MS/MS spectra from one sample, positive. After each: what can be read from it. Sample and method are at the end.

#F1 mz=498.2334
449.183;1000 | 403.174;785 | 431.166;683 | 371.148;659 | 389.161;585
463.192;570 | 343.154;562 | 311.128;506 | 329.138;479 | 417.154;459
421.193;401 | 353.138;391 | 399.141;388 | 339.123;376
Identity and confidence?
C24H36NO10+; most likely C24H32O10 as [M+NH4]+. No structure assigned. It comes off at 7.2 min.

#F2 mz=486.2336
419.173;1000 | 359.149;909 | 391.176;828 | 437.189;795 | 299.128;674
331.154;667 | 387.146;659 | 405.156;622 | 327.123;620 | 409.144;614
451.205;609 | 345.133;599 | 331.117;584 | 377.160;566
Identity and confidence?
C23H36NO10+; most likely C23H32O10 as [M+NH4]+. No structure assigned. Some main peaks are unassigned, so the spectrum may be mixed. It comes off at 6.9 min.

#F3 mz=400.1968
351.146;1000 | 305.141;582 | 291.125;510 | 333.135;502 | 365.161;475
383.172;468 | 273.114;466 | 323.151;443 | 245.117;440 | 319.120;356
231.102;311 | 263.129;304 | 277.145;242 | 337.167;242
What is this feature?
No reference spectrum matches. No confident formula. It comes off at 6.8 min.

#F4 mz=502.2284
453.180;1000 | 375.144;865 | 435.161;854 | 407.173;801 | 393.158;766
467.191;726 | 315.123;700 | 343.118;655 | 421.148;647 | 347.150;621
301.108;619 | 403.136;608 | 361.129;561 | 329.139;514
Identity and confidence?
Probably not a sample metabolite as such: calcium adduct ion, CaC18H39N4O8Na+. Estimated probability 0.50. It comes off at 6.9 min.

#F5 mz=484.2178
229.143;1000 [C12H21O4+] | 435.161;849 | 357.133;586 [C20H21O6+] | 389.160;535 [C21H25O7+] | 375.144;512 [C20H23O7+]
329.139;458 | 417.147;453 | 403.133;358 | 297.112;341 | 315.123;333
467.187;332 | 449.170;329 | 357.171;319 [C21H25O5+] | 343.118;316
Identity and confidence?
C23H34NO10+; most likely C23H30O10 as [M+NH4]+. No structure assigned. A better scan would help confirm this. Estimated probability 0.92. It comes off at 7.0 min.

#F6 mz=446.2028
397.147;1000 | 337.128;822 [C17H21O7+] | 365.123;705 [C18H21O8+] | 319.118;663 [C17H19O6+] | 305.102;646
379.138;596 [C19H23O8+] | 351.144;582 [C18H23O7+] | 277.108;555 | 369.154;536 [C18H25O8+] | 122.097;502
291.123;488 | 259.097;458 | 231.102;426 [C14H15O3+] | 287.092;414
What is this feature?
Composition C20H32NO10+; not identified further. Estimated probability 0.99. It comes off at 7.0 min.

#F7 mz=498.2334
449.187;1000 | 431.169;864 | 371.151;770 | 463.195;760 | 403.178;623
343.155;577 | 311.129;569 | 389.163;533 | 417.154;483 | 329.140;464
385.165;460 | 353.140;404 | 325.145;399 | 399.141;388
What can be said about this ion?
Best ion formula, uncertain: C24H36NO10+. It comes off at 6.9 min.

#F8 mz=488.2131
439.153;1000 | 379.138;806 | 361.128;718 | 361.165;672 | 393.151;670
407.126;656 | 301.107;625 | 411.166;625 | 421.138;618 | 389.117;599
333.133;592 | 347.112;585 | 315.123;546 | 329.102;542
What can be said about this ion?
Best ion formula, uncertain: C22H34NO11+. The call may need more than this one scan. It comes off at 7.0 min.

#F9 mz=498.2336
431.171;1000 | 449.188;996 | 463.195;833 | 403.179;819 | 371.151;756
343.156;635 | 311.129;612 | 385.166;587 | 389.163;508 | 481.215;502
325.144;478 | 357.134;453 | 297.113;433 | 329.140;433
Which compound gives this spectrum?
Best ion formula, uncertain: C24H36NO10+. It comes off at 6.8 min.

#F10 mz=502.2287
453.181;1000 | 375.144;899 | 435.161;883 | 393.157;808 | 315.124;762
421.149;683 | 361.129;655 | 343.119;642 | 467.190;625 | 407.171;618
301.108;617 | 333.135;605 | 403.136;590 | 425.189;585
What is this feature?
Probably not a sample metabolite as such: calcium adduct ion, CaC18H39N4O8Na+. Estimated probability 0.50. It comes off at 7.0 min.

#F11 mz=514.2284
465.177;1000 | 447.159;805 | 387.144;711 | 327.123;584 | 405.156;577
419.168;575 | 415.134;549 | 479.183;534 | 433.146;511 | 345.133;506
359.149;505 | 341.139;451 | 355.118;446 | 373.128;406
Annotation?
Best ion formula, uncertain: C24H36NO11+. It comes off at 6.9 min.

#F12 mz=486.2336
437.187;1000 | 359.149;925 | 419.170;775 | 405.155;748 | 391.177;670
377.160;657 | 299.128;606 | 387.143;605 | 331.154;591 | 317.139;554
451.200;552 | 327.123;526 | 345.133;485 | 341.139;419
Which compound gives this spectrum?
Composition C23H36NO10+; not identified further. Some main peaks are unassigned, so the spectrum may be mixed. It comes off at 7.2 min.

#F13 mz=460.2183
411.166;1000 [C20H27O9+] | 333.133;894 [C18H21O6+] | 379.139;811 [C19H23O8+] | 393.152;771 | 273.112;753
351.144;751 [C18H23O7+] | 365.160;708 [C19H25O7+] | 319.118;631 | 291.123;612 | 305.138;565
301.108;532 | 361.128;521 [C19H21O7+] | 245.118;489 [C15H17O3+] | 337.128;442
What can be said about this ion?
C21H34NO10+; most likely C21H30O10 as [M+NH4]+. No structure assigned. Estimated probability 0.89. It comes off at 7.0 min.

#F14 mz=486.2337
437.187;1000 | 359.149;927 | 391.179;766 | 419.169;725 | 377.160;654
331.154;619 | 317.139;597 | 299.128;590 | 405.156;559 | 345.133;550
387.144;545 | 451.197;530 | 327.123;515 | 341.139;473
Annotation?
Composition C23H36NO10+; not identified further. Some main peaks are unassigned, so the spectrum may be mixed. It comes off at 7.1 min.

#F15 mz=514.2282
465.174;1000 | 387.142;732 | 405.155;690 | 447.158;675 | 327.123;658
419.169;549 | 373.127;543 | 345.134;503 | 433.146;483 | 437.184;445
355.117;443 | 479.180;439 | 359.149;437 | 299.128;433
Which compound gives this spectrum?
Best ion formula, uncertain: C24H36NO11+. It comes off at 7.0 min.

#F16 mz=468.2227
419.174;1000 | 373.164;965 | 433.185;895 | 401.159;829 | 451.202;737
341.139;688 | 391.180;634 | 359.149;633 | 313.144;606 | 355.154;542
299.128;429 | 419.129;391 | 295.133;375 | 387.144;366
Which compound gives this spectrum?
C23H34NO9+; most likely C23H30O9 as [M+NH4]+. No structure assigned. It comes off at 6.8 min.

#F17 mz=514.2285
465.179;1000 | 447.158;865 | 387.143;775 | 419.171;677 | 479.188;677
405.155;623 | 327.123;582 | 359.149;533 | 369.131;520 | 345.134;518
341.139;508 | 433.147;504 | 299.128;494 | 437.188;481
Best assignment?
Best ion formula, uncertain: C24H36NO11+. It comes off at 6.8 min.

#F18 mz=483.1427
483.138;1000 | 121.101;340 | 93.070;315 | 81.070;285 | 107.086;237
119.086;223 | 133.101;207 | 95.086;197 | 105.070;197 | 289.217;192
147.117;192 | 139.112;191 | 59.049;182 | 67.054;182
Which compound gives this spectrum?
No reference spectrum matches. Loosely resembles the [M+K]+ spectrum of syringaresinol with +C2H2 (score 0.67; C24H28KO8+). Ranked ion formulas (unconfirmed): C29H23O7+ (91% of fragment height). By mass alone: 147.117 C11H15+, 139.112 C9H15O+, 133.101 C10H13+, 121.101 C9H13+, 119.086 C9H11+, 107.086 C8H11+, 105.070 C8H9+, 95.086 C7H11+, 93.070 C7H9+, 81.070 C6H9+, 67.054 C5H7+, 59.049 C3H7O+. It comes off at 7.2 min.

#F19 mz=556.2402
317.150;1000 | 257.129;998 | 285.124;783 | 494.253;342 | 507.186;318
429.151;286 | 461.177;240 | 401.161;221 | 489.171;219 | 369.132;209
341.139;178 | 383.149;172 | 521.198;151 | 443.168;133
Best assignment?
Best ion formula, uncertain: C26H38NO12+. The call may need more than this one scan. It comes off at 6.9 min.

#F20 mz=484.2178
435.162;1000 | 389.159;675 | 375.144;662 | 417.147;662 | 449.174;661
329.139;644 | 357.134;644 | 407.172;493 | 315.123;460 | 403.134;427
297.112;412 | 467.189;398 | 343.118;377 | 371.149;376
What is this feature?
C23H34NO10+; most likely C23H30O10 as [M+NH4]+. No structure assigned. It comes off at 6.9 min.

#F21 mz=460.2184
411.166;1000 [C20H27O9+] | 379.138;746 [C19H23O8+] | 351.144;730 [C18H23O7+] | 333.133;719 [C18H21O6+] | 319.118;676
393.152;590 | 365.160;545 [C19H25O7+] | 273.112;542 | 291.123;513 | 301.107;469
305.139;466 | 361.128;393 [C19H21O7+] | 245.118;382 [C15H17O3+] | 259.097;379
Annotation?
C21H34NO10+; most likely C21H30O10 as [M+NH4]+. No structure assigned. Estimated probability 0.89. It comes off at 7.2 min.

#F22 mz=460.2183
411.168;1000 | 333.134;938 [C18H21O6+] | 365.160;839 [C19H25O7+] | 393.154;825 [C20H25O8+] | 351.144;767 [C18H23O7+]
379.139;720 [C19H23O8+] | 305.139;686 | 361.128;602 [C19H21O7+] | 319.118;597 | 425.181;575 [C21H29O9+]
301.107;568 | 273.112;538 | 291.123;515 | 383.175;454
What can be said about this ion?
C21H34NO10+; most likely C21H30O10 as [M+NH4]+. No structure assigned. Estimated probability 0.90. It comes off at 6.8 min.

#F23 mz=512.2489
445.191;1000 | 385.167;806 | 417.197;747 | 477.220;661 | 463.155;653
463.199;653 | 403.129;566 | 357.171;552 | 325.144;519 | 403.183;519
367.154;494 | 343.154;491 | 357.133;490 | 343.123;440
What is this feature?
Best ion formula, uncertain: C25H38NO10+. A better scan would help confirm this. Some main peaks are unassigned, so the spectrum may be mixed. It comes off at 7.2 min.

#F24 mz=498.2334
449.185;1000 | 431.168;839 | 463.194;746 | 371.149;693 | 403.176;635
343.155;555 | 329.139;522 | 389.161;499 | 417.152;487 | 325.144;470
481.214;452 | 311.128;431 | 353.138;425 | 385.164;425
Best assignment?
Best ion formula, uncertain: C24H36NO10+. It comes off at 7.0 min.

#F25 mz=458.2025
409.145;1000 | 349.128;686 [C18H21O7+] | 363.143;654 [C19H23O7+] | 331.117;598 [C18H19O6+] | 391.137;583
381.154;571 [C19H25O8+] | 303.123;554 | 377.123;551 [C19H21O8+] | 289.107;487 | 391.176;467
317.102;434 | 271.097;410 | 331.155;401 [C19H23O5+] | 321.134;396 [C17H21O6+]
Which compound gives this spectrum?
C21H32NO10+; most likely C21H28O10 as [M+NH4]+. No structure assigned. Estimated probability 0.98. It comes off at 6.8 min.

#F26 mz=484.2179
435.163;1000 | 389.159;932 [C21H25O7+] | 417.149;789 | 375.144;755 [C20H23O7+] | 357.133;702 [C20H21O6+]
449.173;652 | 329.139;632 | 467.191;513 [C23H31O10+] | 297.112;491 | 315.123;466
407.173;465 | 269.117;458 | 311.128;422 | 385.125;410
What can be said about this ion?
Composition C23H34NO10+; not identified further. Estimated probability 1.00. It comes off at 6.8 min.

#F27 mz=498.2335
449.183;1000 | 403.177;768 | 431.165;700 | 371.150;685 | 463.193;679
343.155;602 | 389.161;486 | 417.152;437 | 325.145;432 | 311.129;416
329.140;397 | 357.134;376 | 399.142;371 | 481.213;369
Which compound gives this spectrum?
Best ion formula, uncertain: C24H36NO10+. It comes off at 7.1 min.

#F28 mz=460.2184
411.167;1000 [C20H27O9+] | 379.139;876 [C19H23O8+] | 393.153;833 [C20H25O8+] | 365.160;793 [C19H25O7+] | 333.133;789 [C18H21O6+]
351.144;741 [C18H23O7+] | 273.112;700 | 319.118;654 | 361.128;621 [C19H21O7+] | 301.107;601
291.123;550 | 425.180;539 [C21H29O9+] | 305.139;531 | 383.173;514
Best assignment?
C21H34NO10+; most likely C21H30O10 as [M+NH4]+. No structure assigned. Estimated probability 0.89. It comes off at 6.9 min.

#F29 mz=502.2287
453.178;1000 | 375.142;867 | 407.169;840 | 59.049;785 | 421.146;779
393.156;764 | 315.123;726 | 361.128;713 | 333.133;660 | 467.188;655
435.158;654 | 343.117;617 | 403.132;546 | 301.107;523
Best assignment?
Probably not a sample metabolite as such: calcium adduct ion, CaC18H39N4O8Na+. Estimated probability 0.50. It comes off at 7.2 min.

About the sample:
Listed for the study as a whole: environmental samples, Synechococcus
Instrument: Q Exactive
Sample metadata: method: positive mode, Q Exactive, MS2 DDA; material: marine DOM extract with 45 ug/mL algae extract added
Title: DOM LCMS Interlab Ring Trial - Lab 2
MassIVE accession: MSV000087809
